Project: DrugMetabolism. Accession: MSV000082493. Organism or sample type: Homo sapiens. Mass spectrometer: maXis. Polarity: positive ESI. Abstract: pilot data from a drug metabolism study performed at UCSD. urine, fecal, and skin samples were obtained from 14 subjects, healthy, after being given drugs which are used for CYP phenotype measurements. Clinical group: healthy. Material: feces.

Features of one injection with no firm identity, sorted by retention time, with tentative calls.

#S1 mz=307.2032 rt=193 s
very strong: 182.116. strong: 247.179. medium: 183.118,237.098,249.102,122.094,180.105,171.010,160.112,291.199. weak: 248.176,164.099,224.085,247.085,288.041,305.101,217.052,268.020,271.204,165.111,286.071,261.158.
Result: Tentative composition C17H27N2O3+. A better scan would help confirm this. (p = 0.76).
Peak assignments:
- 261.158 C15H21N2O2+ loss of C2H6O
- 247.179 C15H23N2O+ loss of C2H4O2
- 182.116 C10H16NO2+
- 160.112 C11H14N+

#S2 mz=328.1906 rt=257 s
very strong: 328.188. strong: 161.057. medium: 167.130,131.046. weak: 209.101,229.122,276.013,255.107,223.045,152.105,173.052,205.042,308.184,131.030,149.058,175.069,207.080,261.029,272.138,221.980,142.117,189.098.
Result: Tentative composition C20H26NO3+.

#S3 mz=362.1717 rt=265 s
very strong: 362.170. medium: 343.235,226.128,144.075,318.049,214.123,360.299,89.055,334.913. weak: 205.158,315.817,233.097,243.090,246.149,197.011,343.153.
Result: Tentative composition C21H25NNaO3+. Another ion of the same compound would help confirm this.

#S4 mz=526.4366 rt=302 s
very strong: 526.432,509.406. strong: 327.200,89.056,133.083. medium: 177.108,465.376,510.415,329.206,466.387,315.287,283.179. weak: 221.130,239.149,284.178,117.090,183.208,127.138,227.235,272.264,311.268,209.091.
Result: Tentative composition C27H60NO8+. A better scan would help confirm this.

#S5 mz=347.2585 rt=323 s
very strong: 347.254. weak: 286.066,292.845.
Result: Tentative composition C20H36NaO3+. Another ion of the same compound would help confirm this.

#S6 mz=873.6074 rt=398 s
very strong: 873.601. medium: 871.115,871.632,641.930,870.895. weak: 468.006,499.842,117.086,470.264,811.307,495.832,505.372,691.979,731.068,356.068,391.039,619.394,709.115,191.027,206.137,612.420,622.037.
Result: Tentative composition C50H86N2O8P+. Another ion of the same compound would help confirm this.
